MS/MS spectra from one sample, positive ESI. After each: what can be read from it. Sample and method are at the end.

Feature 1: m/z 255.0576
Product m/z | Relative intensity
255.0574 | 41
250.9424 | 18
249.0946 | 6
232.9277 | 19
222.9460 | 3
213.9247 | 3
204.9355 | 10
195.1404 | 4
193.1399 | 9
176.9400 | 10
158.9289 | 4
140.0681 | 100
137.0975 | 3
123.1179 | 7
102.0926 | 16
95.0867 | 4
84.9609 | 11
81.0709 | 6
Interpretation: No annotation. Observed at 2.8 min.

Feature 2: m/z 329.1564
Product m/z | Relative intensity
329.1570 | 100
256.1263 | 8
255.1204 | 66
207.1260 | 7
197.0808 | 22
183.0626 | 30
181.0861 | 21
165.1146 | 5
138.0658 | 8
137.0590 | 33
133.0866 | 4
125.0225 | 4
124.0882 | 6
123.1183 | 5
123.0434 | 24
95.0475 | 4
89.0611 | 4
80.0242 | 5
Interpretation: Fragments with one fitting formula: 138.0658 C6H8N3O+, 133.0866 C6H13O3+, 80.0242 C3H2N3+. Observed at 2.6 min.

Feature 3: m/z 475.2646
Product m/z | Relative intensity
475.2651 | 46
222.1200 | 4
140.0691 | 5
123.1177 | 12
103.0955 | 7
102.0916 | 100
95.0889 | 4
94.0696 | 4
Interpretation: Fragments with one fitting formula: 123.1177 C9H15+, 102.0916 C5H12NO+. Observed at 2.8 min.

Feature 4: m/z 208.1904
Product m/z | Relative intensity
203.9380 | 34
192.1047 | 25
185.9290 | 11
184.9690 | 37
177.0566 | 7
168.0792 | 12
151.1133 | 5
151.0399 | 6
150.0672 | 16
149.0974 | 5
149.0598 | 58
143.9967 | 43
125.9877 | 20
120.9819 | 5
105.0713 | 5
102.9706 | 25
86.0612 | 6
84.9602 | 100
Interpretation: Tentative composition C10H26NO3+. This spectrum alone may not be enough to confirm it. Much of the strong signal is not assigned to this ion. Observed at 2.6 min.

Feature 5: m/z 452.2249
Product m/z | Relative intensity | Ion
413.2702 | 5 | 
299.8539 | 4 | 
299.2097 | 21 | 
298.2008 | 100 | 
226.9694 | 4 | 
218.7944 | 5 | 
166.1590 | 27 | C11H20N+
123.1184 | 19 | 
93.0342 | 3 | 
84.0813 | 58 | C5H10N+
Interpretation: [M+Na]+ of C21H35NO8; best candidate, uncertain: COC(=O)CCC(=O)OCCN1C(C)(C)CC(OC(=O)CCC(=O)OC)CC1(C)C. Confidence 0.52. Observed at 2.6 min.
Chance of each structure for C21H35NO8 [M+Na]+: 52% COC(=O)CCC(=O)OCCN1C(C)(C)CC(OC(=O)CCC(=O)OC)CC1(C)C; 48% other

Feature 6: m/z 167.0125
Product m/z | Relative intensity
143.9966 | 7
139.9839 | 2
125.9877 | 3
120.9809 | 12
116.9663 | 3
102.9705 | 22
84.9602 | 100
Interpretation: Likely inorganic or metal-containing ion. Confidence 0.80. Observed at 2.9 min.

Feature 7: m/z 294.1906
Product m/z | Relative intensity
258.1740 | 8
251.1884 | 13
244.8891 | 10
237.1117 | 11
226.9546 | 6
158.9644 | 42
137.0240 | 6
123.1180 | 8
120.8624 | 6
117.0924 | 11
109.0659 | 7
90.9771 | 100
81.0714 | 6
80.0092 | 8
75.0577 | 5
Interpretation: Likely inorganic or metal-containing ion. Confidence 0.80. Observed at 2.5 min.

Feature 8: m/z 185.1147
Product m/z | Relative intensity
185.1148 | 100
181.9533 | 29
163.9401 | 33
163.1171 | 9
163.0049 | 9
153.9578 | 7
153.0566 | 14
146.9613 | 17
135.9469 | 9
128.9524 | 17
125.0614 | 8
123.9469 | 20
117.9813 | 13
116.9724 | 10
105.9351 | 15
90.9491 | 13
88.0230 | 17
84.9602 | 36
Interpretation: Not annotated. Observed at 2.5 min.

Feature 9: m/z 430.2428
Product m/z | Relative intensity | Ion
430.2427 | 34 | C21H36NO8+ (precursor)
242.1387 | 3 | 
217.1263 | 13 | 
216.1227 | 100 | C10H18NO4+
176.0918 | 4 | 
159.0650 | 23 | C7H11O4+ (*CCOC(=O)CCC(=O)OC)
123.1169 | 24 | C9H15+
115.0392 | 10 | C5H7O3+ (*C(=O)CCC(=O)OC)
102.0916 | 7 | C5H12NO+
99.0444 | 5 | C5H7O2+
90.9768 | 2 | 
84.0812 | 5 | C5H10N+ tetrahydropyridinium (piperidine type)
81.0704 | 8 | C6H9+
Interpretation: Likely COC(=O)CCC(=O)OCCN1C(C)(C)CC(OC(=O)CCC(=O)OC)CC1(C)C (C21H35NO8, [M+H]+). Class: Carboxylic acids and derivatives. Confidence 0.78. Observed at 2.6 min.
Chance of each structure for C21H35NO8 [M+H]+: 78% COC(=O)CCC(=O)OCCN1C(C)(C)CC(OC(=O)CCC(=O)OC)CC1(C)C; 22% other

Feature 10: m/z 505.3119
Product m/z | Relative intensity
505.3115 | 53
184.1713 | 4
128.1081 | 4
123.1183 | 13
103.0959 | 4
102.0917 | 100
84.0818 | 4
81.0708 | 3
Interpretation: Fragments with one fitting formula: 102.0917 C5H12NO+. Candidate ion formulas, none certain: C24H45N2O9+, score 0.25. Observed at 2.6 min.

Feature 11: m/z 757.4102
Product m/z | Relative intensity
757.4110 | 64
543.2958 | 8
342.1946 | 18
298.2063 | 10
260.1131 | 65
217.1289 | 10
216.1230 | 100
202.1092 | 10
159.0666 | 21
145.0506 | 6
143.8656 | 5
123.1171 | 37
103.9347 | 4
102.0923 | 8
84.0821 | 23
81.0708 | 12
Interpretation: Fragments with one fitting formula: 123.1171 C9H15+, 102.0923 C5H12NO+, 81.0708 C6H9+. Observed at 2.5 min.

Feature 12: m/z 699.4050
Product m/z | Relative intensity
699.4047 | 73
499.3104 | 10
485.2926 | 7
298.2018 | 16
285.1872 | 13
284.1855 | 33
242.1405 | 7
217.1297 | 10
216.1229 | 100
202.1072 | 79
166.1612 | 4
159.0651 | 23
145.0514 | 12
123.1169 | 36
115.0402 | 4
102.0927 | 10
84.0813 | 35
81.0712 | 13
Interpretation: Fragments with one fitting formula: 123.1169 C9H15+, 84.0813 C5H10N+. Often a marker: 84.0813 (lysine or pipecolate immonium); isomers are possible. Observed at 2.4 min.

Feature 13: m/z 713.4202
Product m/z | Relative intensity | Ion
713.4197 | 41 | C36H61N2O12+ (precursor)
437.7118 | 4 | 
362.7459 | 4 | 
314.1628 | 4 | 
301.0843 | 4 | 
298.2016 | 26 | C16H28NO4+
285.1842 | 4 | C19H25O2+
267.9741 | 4 | 
217.1299 | 15 | 
216.1229 | 100 | C10H18NO4+
202.1092 | 8 | 
159.0670 | 18 | 
130.1394 | 4 | 
123.1182 | 17 | 
102.0930 | 5 | 
99.0458 | 4 | 
84.0813 | 27 | C5H10N+
81.0709 | 5 | C6H9+
Interpretation: Tentative composition C36H61N2O12+. Confidence 0.67. Observed at 2.7 min.

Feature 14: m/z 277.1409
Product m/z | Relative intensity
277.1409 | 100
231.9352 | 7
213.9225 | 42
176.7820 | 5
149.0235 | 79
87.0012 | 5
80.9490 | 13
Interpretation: Ion formula C14H22NaO4+; adduct and structure open. Another ion of the same compound would help confirm this. Observed at 2.7 min.

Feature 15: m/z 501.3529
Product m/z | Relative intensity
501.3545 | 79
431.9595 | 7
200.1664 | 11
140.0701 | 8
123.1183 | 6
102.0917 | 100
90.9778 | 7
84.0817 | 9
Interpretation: Fragments with one fitting formula: 102.0917 C5H12NO+, 84.0817 C5H10N+. Candidate ion formulas, none certain: C26H49N2O7+, score 0.14. Observed at 2.7 min.

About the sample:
Source given for the study: environmental samples
MS platform: Q Exactive
Run details: setting: roommates apartment; material: surface swab; extract: 50% ethanol swab
Data set: MS Human Habitat Group 4
